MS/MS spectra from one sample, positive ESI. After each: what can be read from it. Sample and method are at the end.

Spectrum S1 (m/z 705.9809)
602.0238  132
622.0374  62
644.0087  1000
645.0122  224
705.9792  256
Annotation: No confident match or formula. Retention 0.1 min.

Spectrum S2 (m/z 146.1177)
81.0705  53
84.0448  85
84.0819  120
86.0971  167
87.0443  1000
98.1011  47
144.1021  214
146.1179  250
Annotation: Tentatively Acetylcholine, CC(=O)OCC[N+](C)(C)C (C7H16NO2, [M]+). (p = 0.56). Retention 0.3 min.
Annotated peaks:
  m/z 81.0705 C6H9+
  m/z 84.0448 C4H6NO+
  m/z 86.0971 C5H12N+
  m/z 87.0443 C4H7O2+
  m/z 146.1179 precursor
Possible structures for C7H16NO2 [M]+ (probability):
  Acetylcholine, CC(=O)OCC[N+](C)(C)C (56%)
  Deoxycarnitine, C[N+](C)(C)CCCC(=O)O (9%)
  something else (35%)

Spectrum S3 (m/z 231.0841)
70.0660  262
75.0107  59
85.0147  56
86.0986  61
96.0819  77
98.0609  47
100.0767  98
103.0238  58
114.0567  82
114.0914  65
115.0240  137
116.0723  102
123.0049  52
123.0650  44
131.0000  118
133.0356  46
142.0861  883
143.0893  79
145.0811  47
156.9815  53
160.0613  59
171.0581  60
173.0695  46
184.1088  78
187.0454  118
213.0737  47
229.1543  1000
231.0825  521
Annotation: No confident match or formula. Retention 0.3 min.

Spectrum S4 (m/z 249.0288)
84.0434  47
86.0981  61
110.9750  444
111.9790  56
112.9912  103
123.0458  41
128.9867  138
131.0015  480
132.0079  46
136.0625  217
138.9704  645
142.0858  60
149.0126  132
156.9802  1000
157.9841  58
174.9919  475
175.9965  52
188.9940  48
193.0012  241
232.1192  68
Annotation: Probably not a sample metabolite as such: calcium adduct ion, CaC7H13O7+. (p = 0.85). Retention 0.4 min.

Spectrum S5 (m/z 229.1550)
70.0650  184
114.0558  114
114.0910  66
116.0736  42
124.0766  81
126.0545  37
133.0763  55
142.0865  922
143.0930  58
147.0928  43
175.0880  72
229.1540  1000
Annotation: Tentatively Tmap, CC(C(=O)N1CCCC1C(=O)[O-])[N+](C)(C)C (C11H21N2O3, [M]+). (p = 0.60). Retention 0.4 min.
Annotated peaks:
  m/z 70.0650 C4H8N+
  m/z 114.0558 C5H8NO2+
  m/z 114.0910 C6H12NO+
  m/z 124.0766 C7H10NO+
  m/z 126.0545 C6H8NO2+
  m/z 133.0763 C8H9N2+
  m/z 142.0865 C7H12NO2+
  m/z 229.1540 precursor
Possible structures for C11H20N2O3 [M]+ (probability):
  Tmap, CC(C(=O)N1CCCC1C(=O)[O-])[N+](C)(C)C (60%)
  something else (40%)

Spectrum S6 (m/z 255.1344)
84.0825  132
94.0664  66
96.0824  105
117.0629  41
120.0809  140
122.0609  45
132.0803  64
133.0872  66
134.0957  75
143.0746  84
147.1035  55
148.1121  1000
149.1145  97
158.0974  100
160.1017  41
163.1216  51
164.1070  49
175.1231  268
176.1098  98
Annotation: Tentative composition C12H19N2O4+. This spectrum alone may not be enough to confirm it. (p = 0.63). Retention 0.8 min.
Annotated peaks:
  m/z 120.0809 C8H10N+
  m/z 122.0609 C7H8NO+
  m/z 132.0803 C9H10N+
  m/z 134.0957 C9H12N+
  m/z 148.1121 C10H14N+
  m/z 158.0974 C11H12N+
  m/z 164.1070 C10H14NO+
  m/z 175.1231 C11H15N2+

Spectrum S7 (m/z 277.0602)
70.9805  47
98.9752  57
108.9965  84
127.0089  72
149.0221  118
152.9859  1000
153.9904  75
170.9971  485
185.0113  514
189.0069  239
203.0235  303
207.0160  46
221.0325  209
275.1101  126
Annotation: Reads as metal adduct ion. (p = 0.82). Retention 1.3 min.

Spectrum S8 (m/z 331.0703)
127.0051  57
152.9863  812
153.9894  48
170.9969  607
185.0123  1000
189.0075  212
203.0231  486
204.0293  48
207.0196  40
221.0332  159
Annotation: Reads as metal adduct ion. (p = 0.53). Retention 1.4 min.

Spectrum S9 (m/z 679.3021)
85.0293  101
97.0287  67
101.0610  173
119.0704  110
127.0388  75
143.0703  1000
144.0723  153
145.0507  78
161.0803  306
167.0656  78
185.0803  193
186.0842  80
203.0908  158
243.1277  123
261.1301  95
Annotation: Tentative composition C27H51O19+. (p = 0.85). Retention 2.2 min.
Annotated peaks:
  m/z 85.0293 C4H5O2+
  m/z 97.0287 C5H5O2+
  m/z 119.0704 C5H11O3+
  m/z 127.0388 C6H7O3+
  m/z 143.0703 C7H11O3+
  m/z 161.0803 C7H13O4+
  m/z 185.0803 C9H13O4+
  m/z 203.0908 C9H15O5+

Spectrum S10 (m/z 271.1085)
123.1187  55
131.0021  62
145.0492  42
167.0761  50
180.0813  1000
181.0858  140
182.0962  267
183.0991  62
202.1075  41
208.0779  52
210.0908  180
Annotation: Ion C15H15N2O3+, likely [M+H]+ of C15H14N2O3; structure open. A better scan would help confirm this. (p = 0.83). Retention 2.3 min.
Annotated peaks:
  m/z 180.0813 C13H10N+
  m/z 182.0962 C13H12N+
  m/z 210.0908 C14H12NO+

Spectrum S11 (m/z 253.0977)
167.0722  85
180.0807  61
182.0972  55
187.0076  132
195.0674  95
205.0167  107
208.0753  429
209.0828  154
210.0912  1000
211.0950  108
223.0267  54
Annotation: [M+H]+ of C15H12N2O2; a weak lead is 2-Hydroxycarbamazepine, NC(=O)N1c2ccccc2C=Cc2cc(O)ccc21 or something close to it. Class: Benzazepines. (p = 0.69). Retention 2.5 min.
Annotated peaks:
  m/z 180.0807 C13H10N+
  m/z 182.0972 C13H12N+
  m/z 208.0753 C14H10NO+
  m/z 209.0828 C14H11NO+•
  m/z 210.0912 C14H12NO+
Possible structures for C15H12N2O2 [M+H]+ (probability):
  2-Hydroxycarbamazepine, NC(=O)N1c2ccccc2C=Cc2cc(O)ccc21 (28%)
  3-Hydroxycarbamazepine, NC(=O)N1c2ccccc2C=Cc2ccc(O)cc21 (23%)
  NC(=O)N1C2=CC3OC3C=C2C=Cc2ccccc21 (9%)
  10-oxo-11H-benzo[d][1]benzazepine-5-carboxamide, NC(=O)N1C=CC2=C(CC(=O)C=C2)c2ccccc21 (8%)
  something else (32%)

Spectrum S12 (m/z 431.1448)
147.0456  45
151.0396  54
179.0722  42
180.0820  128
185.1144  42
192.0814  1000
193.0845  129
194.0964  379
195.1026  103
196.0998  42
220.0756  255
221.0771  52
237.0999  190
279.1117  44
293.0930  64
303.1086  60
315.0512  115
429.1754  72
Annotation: Tentative composition C21H23N2O8+. (p = 0.69). Retention 2.6 min.
Annotated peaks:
  m/z 151.0396 C8H7O3+
  m/z 192.0814 C14H10N+
  m/z 194.0964 C14H12N+
  m/z 220.0756 C15H10NO+
  m/z 237.0999 C12H15NO4+•
  m/z 293.0930 C17H13N2O3+
  m/z 303.1086 C13H19O8+
  m/z 315.0512 C16H11O7+
Possible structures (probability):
  NC(=O)N1c2ccccc2CC(OC2OC(C(=O)O)C(O)C(O)C2O)c2ccccc21 as [M+H]+ (18%)
  O=C(O)C1OC(OC(=O)N2c3ccccc3C=Cc3ccccc32)C(O)C(O)C1O as [M+NH4]+ (in silico) (6%)
  something else (76%)

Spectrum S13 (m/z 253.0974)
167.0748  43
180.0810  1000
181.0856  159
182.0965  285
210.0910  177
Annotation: Tentatively Oxcarbazepine, NC(=O)N1c2ccccc2CC(=O)c2ccccc21 (C15H12N2O2, [M+H]+). Class: Benzazepines. (p = 0.60). Retention 2.6 min.
Annotated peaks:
  m/z 180.0810 C13H10N+
  m/z 182.0965 C13H12N+
  m/z 210.0910 C14H12NO+
Possible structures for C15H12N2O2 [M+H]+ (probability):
  Oxcarbazepine, NC(=O)N1c2ccccc2CC(=O)c2ccccc21 (60%)
  Carbamazepine-10,11-epoxide, NC(=O)N1c2ccccc2C2OC2c2ccccc21 (19%)
  something else (21%)

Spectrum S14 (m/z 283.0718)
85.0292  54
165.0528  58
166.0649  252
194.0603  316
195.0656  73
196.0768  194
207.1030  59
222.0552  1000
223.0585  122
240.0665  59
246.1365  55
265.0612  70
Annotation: [M+H]+ of C15H10N2O4, probably 2-(2,4-dioxoquinazolin-1-yl)benzoic acid, O=C(O)c1ccccc1-n1c(=O)[nH]c(=O)c2ccccc21. Class: Diazanaphthalenes. (p = 0.83). Retention 2.8 min.
Annotated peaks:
  m/z 85.0292 C4H5O2+
  m/z 166.0649 C12H8N+
  m/z 194.0603 C13H8NO+
  m/z 196.0768 C13H10NO+
  m/z 222.0552 C14H8NO2+
  m/z 240.0665 C14H10NO3+
  m/z 265.0612 C15H9N2O3+
Possible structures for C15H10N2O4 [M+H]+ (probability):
  2-(2,4-dioxoquinazolin-1-yl)benzoic acid, O=C(O)c1ccccc1-n1c(=O)[nH]c(=O)c2ccccc21 (83%)
  something else (17%)

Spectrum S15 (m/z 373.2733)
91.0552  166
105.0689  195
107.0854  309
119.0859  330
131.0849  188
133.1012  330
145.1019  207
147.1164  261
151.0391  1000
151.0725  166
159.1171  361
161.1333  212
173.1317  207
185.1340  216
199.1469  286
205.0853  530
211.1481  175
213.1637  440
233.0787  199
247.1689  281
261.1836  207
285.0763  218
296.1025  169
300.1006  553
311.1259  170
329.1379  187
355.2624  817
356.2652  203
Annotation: [M+H-2H2O]+ of C24H40O5; probably cholic acid, CC(CCC(=O)O)C1CCC2C3C(O)CC4CC(O)CCC4(C)C3CC(O)C12C or a near isomer. Class: Steroids and steroid derivatives. (p = 0.82). Retention 3.2 min.
Annotated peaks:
  m/z 91.0552 C7H7+
  m/z 107.0854 C8H11+
  m/z 119.0859 C9H11+
  m/z 131.0849 C10H11+
  m/z 133.1012 C10H13+
  m/z 145.1019 C11H13+
  m/z 147.1164 C11H15+
  m/z 151.0391 C8H7O3+
  m/z 159.1171 C12H15+
  m/z 161.1333 C12H17+
  m/z 173.1317 C13H17+
  m/z 205.0853 C12H13O3+
  m/z 211.1481 C16H19+
  m/z 213.1637 C16H21+
  m/z 247.1689 C16H23O2+
  m/z 355.2624 C24H35O2+
Possible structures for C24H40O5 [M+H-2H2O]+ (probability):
  cholic acid, CC(CCC(=O)O)C1CCC2C3C(O)CC4CC(O)CCC4(C)C3CC(O)C12C (30%)
  CC(CCC(=O)O)C1CCC2C3CCC4(O)CC(O)CCC4(C)C3CC(O)C12C (6%)
  1,3,12-Trihydroxycholan-24-oic acid, CC(CCC(=O)O)C1CCC2C3CCC4CC(O)CC(O)C4(C)C3CC(O)C12C (5%)
  6a,12a-Dihydroxylithocholic acid, CC(CCC(=O)O)C1CCC2C3CC(O)C4CC(O)CCC4(C)C3CC(O)C12C (4%)
  something else (55%)
